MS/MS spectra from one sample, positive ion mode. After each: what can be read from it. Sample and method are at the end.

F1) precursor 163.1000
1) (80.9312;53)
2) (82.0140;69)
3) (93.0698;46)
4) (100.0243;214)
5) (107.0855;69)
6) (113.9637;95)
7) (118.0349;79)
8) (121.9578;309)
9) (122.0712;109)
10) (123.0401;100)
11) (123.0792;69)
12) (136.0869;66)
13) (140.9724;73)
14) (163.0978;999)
By mass alone: 107.0855 C8H11+, 93.0698 C7H9+. RT 8.1 min.

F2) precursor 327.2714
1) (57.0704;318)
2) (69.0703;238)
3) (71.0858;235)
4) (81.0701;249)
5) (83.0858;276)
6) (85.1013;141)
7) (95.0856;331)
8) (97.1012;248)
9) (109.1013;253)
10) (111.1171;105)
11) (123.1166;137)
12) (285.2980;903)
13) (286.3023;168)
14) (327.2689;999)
By mass alone: 123.1166 C9H15+, 111.1171 C8H15+, 109.1013 C8H13+, 97.1012 C7H13+, 95.0856 C7H11+, 85.1013 C6H13+, 83.0858 C6H11+, 81.0701 C6H9+, 71.0858 C5H11+, 69.0703 C5H9+, 57.0704 C4H9+. RT 8.1 min.

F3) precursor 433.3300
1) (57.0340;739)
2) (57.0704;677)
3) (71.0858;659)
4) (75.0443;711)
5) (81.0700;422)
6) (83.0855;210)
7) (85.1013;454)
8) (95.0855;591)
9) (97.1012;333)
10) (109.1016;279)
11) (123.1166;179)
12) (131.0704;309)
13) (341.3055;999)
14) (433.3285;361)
Ranked ion formulas (unconfirmed): C27H45O4+, score 0.68. If C27H45O4+: fragment formulas: 341.3055 C21H41O3+, 131.0704 C6H11O3+, 123.1166 C9H15+, 109.1016 C8H13+, 97.1012 C7H13+, 95.0855 C7H11+, 85.1013 C6H13+, 83.0855 C6H11+, 81.0700 C6H9+, 75.0443 C3H7O2+, 71.0858 C5H11+, 57.0704 C4H9+, 57.0340 C3H5O+. RT 8.1 min.

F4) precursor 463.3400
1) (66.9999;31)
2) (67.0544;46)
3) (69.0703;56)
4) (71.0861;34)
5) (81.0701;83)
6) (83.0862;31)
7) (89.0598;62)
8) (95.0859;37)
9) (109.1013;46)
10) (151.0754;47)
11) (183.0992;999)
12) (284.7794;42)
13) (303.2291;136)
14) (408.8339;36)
By mass alone: 89.0598 C4H9O2+, 81.0701 C6H9+, 69.0703 C5H9+. RT 8.0 min.

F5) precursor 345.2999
1) (55.0548;92) C4H7+
2) (57.0704;927) C4H9+
3) (67.0546;360) C5H7+
4) (69.0702;378) C5H9+
5) (71.0860;608) C5H11+
6) (81.0700;621) C6H9+
7) (83.0856;557) C6H11+
8) (85.1013;297) C6H13+
9) (95.0856;999) C7H11+
10) (97.1010;653) C7H13+
11) (109.1012;726) C8H13+
12) (111.1168;94) C8H15+
13) (123.1168;267) C9H15+
14) (327.2890;835) C20H39O3+ (H2O lost)
Probably MG 17:0, C20H40O4, as [M+H]+. Estimated probability 0.77. RT 8.0 min.

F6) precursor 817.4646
1) (59.0495;34)
2) (89.0596;21)
3) (109.0256;33)
4) (325.2160;999) C22H29O2+
5) (326.2183;113)
6) (347.1987;318) C22H28NaO2+
7) (348.2020;29)
8) (407.2191;112) C24H32NaO4+
9) (433.2337;22)
10) (492.2531;23)
11) (817.4623;117) C50H66NaO8+ (precursor)
Tentatively CC(C)(C)c1cc(C(C)(CC(=O)OCCOC(=O)CC(C)(c2ccc(O)c(C(C)(C)C)c2)c2ccc(O)c(C(C)(C)C)c2)c2ccc(O)c(C(C)(C)C)c2)ccc1O (C50H66O8, [M+Na]+). Estimated probability 0.51. RT 8.0 min.
Structure candidates for C50H66O8 [M+Na]+, most likely first: CC(C)(C)c1cc(C(C)(CC(=O)OCCOC(=O)CC(C)(c2ccc(O)c(C(C)(C)C)c2)c2ccc(O)c(C(C)(C)C)c2)c2ccc(O)c(C(C)(C)C)c2)ccc1O 0.51; CC(C)(C)c1cc(O)ccc1C(C)(CC(=O)OCCOC(=O)CC(C)(c1ccc(O)cc1C(C)(C)C)c1ccc(O)cc1C(C)(C)C)c1ccc(O)cc1C(C)(C)C 0.08; other 0.41

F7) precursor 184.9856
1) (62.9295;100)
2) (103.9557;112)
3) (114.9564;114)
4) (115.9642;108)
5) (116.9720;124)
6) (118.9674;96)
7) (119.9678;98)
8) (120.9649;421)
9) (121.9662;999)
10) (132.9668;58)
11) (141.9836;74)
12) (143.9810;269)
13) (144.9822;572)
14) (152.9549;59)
Likely inorganic or metal-containing ion. Estimated probability 0.80. RT 8.1 min.

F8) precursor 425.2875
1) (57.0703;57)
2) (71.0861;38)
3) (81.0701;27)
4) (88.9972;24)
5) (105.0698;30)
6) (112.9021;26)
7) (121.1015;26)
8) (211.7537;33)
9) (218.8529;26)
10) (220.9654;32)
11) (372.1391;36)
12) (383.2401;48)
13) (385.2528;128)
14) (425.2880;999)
Ion formula C22H42NaO6+; adduct and structure open. This ion alone may not settle the call. RT 8.0 min.

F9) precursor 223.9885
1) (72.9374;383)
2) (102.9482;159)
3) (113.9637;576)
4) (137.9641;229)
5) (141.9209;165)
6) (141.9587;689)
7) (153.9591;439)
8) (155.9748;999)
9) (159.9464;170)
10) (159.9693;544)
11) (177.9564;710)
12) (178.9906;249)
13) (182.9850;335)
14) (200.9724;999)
Likely inorganic or metal-containing ion. Estimated probability 0.80. RT 8.0 min.

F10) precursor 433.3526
1) (57.0340;750) C3H5O+
2) (57.0704;788) C4H9+
3) (67.0546;209) C5H7+
4) (71.0858;740) C5H11+
5) (75.0443;885) C3H7O2+
6) (81.0701;431) C6H9+
7) (83.0858;276) C6H11+
8) (85.1014;475) C6H13+
9) (95.0855;707) C7H11+
10) (97.1011;335) C7H13+
11) (109.1012;387) C8H13+
12) (131.0704;317) C6H11O3+
13) (267.2680;227) C18H35O+
14) (341.3047;999) C21H41O3+ (C3H8O3 lost)
Tentatively 3-(2,3-Dihydroxypropoxy)-2-hydroxypropyl stearate, CCCCCCCCCCCCCCCCCC(=O)OCC(O)COCC(O)CO or a related isomer (C24H48O6, [M+H]+). Likely class: Glycerolipids. Estimated probability 0.59. RT 8.1 min.
Structure candidates for C24H48O6 [M+H]+, most likely first: 3-(2,3-Dihydroxypropoxy)-2-hydroxypropyl stearate, CCCCCCCCCCCCCCCCCC(=O)OCC(O)COCC(O)CO 0.59; [2-(2,3-dihydroxypropoxy)-3-hydroxypropyl] octadecanoate, CCCCCCCCCCCCCCCCCC(=O)OCC(CO)OCC(O)CO 0.07; CCCCCCCCCCCCCCCCCC(=O)OC(CO)COCC(O)CO 0.06; CC(C)CCCCCCCCCCCCCCC(=O)OCC(O)COCC(O)CO 0.03; other 0.25

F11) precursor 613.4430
1) (57.0704;81) C4H9+
2) (59.0496;239) C3H7O+
3) (67.0545;59) C5H7+
4) (81.0701;140) C6H9+
5) (83.0493;167) C5H7O+
6) (85.1011;60) C6H13+
7) (87.0440;62) C4H7O2+
8) (95.0854;73) C7H11+
9) (97.1011;80) C7H13+
10) (121.1014;55) C9H13+
11) (279.2317;279) C18H31O2+
12) (313.1189;342)
13) (317.2092;60) C18H30NaO3+
14) (613.4432;999) C36H62NaO6+ (precursor)
Ion formula probably C36H62NaO6+. This scan alone may not settle the call. Estimated probability 0.68. RT 8.2 min.

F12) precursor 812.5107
1) (57.0339;49) C3H5O+
2) (59.0496;302) C3H7O+
3) (87.0442;33)
4) (89.0597;57)
5) (117.0911;50) C6H13O2+
6) (133.0860;33)
7) (161.0596;189) C10H9O2+
8) (217.1226;999) C14H17O2+
9) (218.1261;31)
10) (261.1479;162) C16H21O3+
11) (325.2159;861) C22H29O2+ (*C(C)(c1ccc(O)c(C(C)(C)C)c1)c1ccc(O)c(C(C)(C)C)c1)
12) (326.2185;86)
13) (367.2254;32)
14) (554.7104;29)
Likely CC(C)(C)c1cc(C(C)(CC(=O)OCCOC(=O)CC(C)(c2ccc(O)c(C(C)(C)C)c2)c2ccc(O)c(C(C)(C)C)c2)c2ccc(O)c(C(C)(C)C)c2)ccc1O (C50H66O8, [M+NH4]+). Likely class: Benzene and substituted derivatives. Estimated probability 0.70. RT 8.0 min.
Structure candidates for C50H66O8 [M+NH4]+, most likely first: CC(C)(C)c1cc(C(C)(CC(=O)OCCOC(=O)CC(C)(c2ccc(O)c(C(C)(C)C)c2)c2ccc(O)c(C(C)(C)C)c2)c2ccc(O)c(C(C)(C)C)c2)ccc1O 0.70; other 0.30

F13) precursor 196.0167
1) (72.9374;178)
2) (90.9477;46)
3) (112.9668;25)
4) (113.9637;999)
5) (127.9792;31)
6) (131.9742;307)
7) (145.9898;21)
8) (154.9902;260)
Likely inorganic or metal-containing ion. Estimated probability 0.80. RT 8.1 min.

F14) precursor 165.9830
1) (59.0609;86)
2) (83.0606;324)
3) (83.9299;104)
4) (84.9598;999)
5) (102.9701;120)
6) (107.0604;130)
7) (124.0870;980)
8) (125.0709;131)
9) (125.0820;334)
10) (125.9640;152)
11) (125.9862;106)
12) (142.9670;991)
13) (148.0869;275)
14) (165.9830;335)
No confident match or formula. RT 8.0 min.

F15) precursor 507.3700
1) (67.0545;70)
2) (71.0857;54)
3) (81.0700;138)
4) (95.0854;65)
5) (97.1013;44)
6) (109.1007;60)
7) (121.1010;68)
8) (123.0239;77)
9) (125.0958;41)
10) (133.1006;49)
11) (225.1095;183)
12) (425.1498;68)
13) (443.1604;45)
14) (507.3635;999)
By mass alone: 133.1006 C10H13+, 125.0958 C8H13O+, 121.1010 C9H13+, 109.1007 C8H13+, 97.1013 C7H13+, 95.0854 C7H11+, 81.0700 C6H9+, 71.0857 C5H11+, 67.0545 C5H7+. RT 8.2 min.

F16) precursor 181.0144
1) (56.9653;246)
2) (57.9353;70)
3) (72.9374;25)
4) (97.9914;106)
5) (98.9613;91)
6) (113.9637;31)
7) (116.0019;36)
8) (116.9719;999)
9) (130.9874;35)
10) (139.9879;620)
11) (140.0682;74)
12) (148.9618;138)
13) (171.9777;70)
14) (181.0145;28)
Likely inorganic or metal-containing ion. Estimated probability 0.80. RT 8.0 min.

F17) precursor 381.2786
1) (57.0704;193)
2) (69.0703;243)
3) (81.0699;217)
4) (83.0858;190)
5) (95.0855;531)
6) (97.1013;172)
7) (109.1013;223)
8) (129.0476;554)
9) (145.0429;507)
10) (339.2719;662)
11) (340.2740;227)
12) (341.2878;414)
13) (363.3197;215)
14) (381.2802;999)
By mass alone: 109.1013 C8H13+, 97.1013 C7H13+, 95.0855 C7H11+, 83.0858 C6H11+, 81.0699 C6H9+, 69.0703 C5H9+, 57.0704 C4H9+. RT 8.2 min.

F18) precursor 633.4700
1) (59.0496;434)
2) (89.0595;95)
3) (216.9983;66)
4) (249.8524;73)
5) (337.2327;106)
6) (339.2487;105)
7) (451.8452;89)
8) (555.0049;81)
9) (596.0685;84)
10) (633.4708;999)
By mass alone: 89.0595 C4H9O2+, 59.0496 C3H7O+. RT 8.2 min.

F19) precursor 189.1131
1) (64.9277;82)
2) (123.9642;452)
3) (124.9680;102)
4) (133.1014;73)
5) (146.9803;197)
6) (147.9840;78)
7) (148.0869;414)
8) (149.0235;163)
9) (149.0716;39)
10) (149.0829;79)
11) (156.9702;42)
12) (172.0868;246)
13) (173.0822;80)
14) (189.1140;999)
Ion formula C10H13N4+; adduct and structure open. Possibly formed in the source. RT 8.2 min.

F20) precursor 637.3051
1) (57.0703;595) C4H9+
2) (83.0492;397) C5H7O+
3) (91.0542;77) C7H7+
4) (141.0697;67) C11H9+
5) (147.1167;478) C11H15+
6) (175.0156;57) C6H8O4P+
7) (239.0470;158) C11H12O4P+
8) (337.0232;881) C11H15O8P2+
9) (393.0857;378) C15H23O8P2+
10) (469.1179;184) C21H27O8P2+
11) (525.1796;578) C25H35O8P2+
12) (581.2424;999) C29H43O8P2+ (C4H8 lost)
13) (582.2454;112)
14) (637.3046;186) C33H51O8P2+ (precursor)
Ion formula probably C33H51O8P2+. Estimated probability 0.66. RT 8.1 min.
Structure candidates for C33H50O8P2 [M+H]+, most likely first: CC(C)(C)c1ccc(OP2(=O)OCC3(CO2)COP(=O)(Oc2ccc(C(C)(C)C)cc2C(C)(C)C)OC3)c(C(C)(C)C)c1 0.49; other 0.51

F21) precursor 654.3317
1) (57.0704;370) C4H9+
2) (59.0495;232) C3H7O+
3) (83.0492;109) C5H7O+
4) (89.0600;63)
5) (147.1171;254) C11H15+
6) (239.0461;80) C11H12O4P+
7) (337.0246;597) C11H15O8P2+
8) (393.0850;365) C15H23O8P2+
9) (469.1172;90) C21H27O8P2+
10) (525.1781;463) C25H35O8P2+
11) (581.2423;999) C29H43O8P2+ (C4H11N lost)
12) (582.2419;81)
13) (637.3040;625) C33H51O8P2+ (NH3 lost)
14) (638.3030;76) C32H50NO8P2+ (CH4 lost)
Tentatively CC(C)(C)c1ccc(OP2(=O)OCC3(CO2)COP(=O)(Oc2ccc(C(C)(C)C)cc2C(C)(C)C)OC3)c(C(C)(C)C)c1 (C33H50O8P2, [M+NH4]+). Likely class: Organic phosphoric acids and derivatives. Estimated probability 0.64. RT 8.1 min.
Structure candidates for C33H50O8P2 [M+NH4]+, most likely first: CC(C)(C)c1ccc(OP2(=O)OCC3(CO2)COP(=O)(Oc2ccc(C(C)(C)C)cc2C(C)(C)C)OC3)c(C(C)(C)C)c1 0.64; other 0.36

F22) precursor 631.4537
1) (57.0340;35) C3H5O+
2) (59.0495;200) C3H7O+
3) (89.0597;60)
4) (133.0857;45)
5) (138.8729;37)
6) (229.1757;43)
7) (353.2296;64) C18H34NaO5+
8) (385.3125;38)
9) (487.7161;38)
10) (582.8489;42)
11) (613.4437;203) C36H62NaO6+ (H2O lost)
12) (631.4561;999) C36H64NaO7+ (precursor)
Ion formula probably C36H64NaO7+. This scan alone may not settle the call. Estimated probability 0.72. RT 8.2 min.

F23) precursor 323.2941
1) (55.0547;93) C4H7+
2) (57.0704;128) C4H9+
3) (67.0546;105) C5H7+
4) (69.0702;222) C5H9+
5) (81.0701;206) C6H9+
6) (83.0858;241) C6H11+
7) (95.0856;272) C7H11+
8) (97.1012;233) C7H13+
9) (109.1012;239) C8H13+
10) (111.1171;110) C8H15+
11) (121.1009;84) C9H13+
12) (135.1166;79) C10H15+
13) (163.1119;88) C11H15O+
14) (282.2790;999)
Ion formula probably C21H39O2+. Estimated probability 0.84. RT 8.0 min.

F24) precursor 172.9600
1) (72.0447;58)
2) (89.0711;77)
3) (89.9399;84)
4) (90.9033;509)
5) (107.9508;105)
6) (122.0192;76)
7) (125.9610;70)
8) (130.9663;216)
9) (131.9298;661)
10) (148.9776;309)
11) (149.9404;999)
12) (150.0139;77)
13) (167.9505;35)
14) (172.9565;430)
Likely inorganic or metal-containing ion. Estimated probability 0.80. RT 8.1 min.

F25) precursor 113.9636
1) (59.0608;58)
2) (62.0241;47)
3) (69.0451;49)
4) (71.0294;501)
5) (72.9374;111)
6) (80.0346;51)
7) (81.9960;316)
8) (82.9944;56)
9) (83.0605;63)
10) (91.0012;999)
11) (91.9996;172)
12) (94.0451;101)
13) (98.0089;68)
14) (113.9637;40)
Unassigned. RT 8.0 min.

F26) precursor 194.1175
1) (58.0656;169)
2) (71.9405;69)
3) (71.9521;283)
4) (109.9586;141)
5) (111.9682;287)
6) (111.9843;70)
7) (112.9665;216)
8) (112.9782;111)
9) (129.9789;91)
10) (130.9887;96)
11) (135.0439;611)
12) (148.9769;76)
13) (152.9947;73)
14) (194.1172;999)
Likely formula C11H16NO2 ([M]+, ion C11H16NO2+). RT 8.2 min.

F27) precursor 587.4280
1) (67.0545;52) C5H7+
2) (81.0701;61) C6H9+
3) (93.0701;21)
4) (95.0856;48) C7H11+
5) (109.1011;23)
6) (111.0441;43) C6H7O2+
7) (121.1011;44) C9H13+
8) (125.0958;23)
9) (309.2025;170) C16H30NaO4+
10) (335.2185;21)
11) (337.2344;999) C18H34NaO4+
12) (338.2379;62)
13) (339.2505;65) C18H36NaO4+
14) (587.4291;302) C34H60NaO6+ (precursor)
Ion formula probably C34H60NaO6+. Estimated probability 0.53. RT 8.2 min.

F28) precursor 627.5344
1) (57.0703;688) C4H9+
2) (67.0545;441) C5H7+
3) (69.0702;348) C5H9+
4) (71.0858;583) C5H11+
5) (79.0544;322) C6H7+
6) (81.0700;686) C6H9+
7) (85.1013;316) C6H13+
8) (91.0543;565) C7H7+
9) (93.0699;343) C7H9+
10) (95.0855;805) C7H11+
11) (105.0698;349) C8H9+
12) (109.1013;319) C8H13+
13) (119.0855;386) C9H11+
14) (341.3047;999) C21H41O3+
Ion formula probably C41H71O4+. Estimated probability 0.51. RT 8.2 min.

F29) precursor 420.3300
1) (57.0706;140) C4H9+ (*CCCC)
2) (67.0545;165) C5H7+
3) (69.0702;99) C5H9+
4) (81.0701;222) C6H9+
5) (95.0856;178) C7H11+
6) (107.0857;73) C8H11+
7) (109.1014;86) C8H13+
8) (121.1016;80) C9H13+
9) (133.1015;58) C10H13+
10) (171.1380;999) C10H19O2+ (*CCOC(=O)C(CC)CCCC)
11) (361.3102;59)
12) (401.3414;63)
13) (403.3149;52)
14) (403.3618;59)
Likely Triethylene glycol bis(2-ethylhexanoate), CCCCC(CC)C(=O)OCCOCCOCCOC(=O)C(CC)CCCC (C22H42O6, [M+NH4]+). This scan alone may not settle the call. Estimated probability 0.71. RT 8.1 min.
Structure candidates for C22H42O6 [M+NH4]+, most likely first: Triethylene glycol bis(2-ethylhexanoate), CCCCC(CC)C(=O)OCCOCCOCCOC(=O)C(CC)CCCC 0.71; other 0.29

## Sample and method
Species: Mus musculus
Instrument: Q Exactive
Preparation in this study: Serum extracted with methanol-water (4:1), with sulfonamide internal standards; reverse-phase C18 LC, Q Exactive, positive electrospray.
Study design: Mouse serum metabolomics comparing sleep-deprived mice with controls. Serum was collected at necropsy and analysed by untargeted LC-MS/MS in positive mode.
This injection: method: C18 reverse phase, positive mode, Q Exactive; strain: C57BL/6N; material: serum; extract: methanol-water (4:1); health: healthy; treatment: control (no sleep deprivation)
Project: ONR Primary - plasma
Accession: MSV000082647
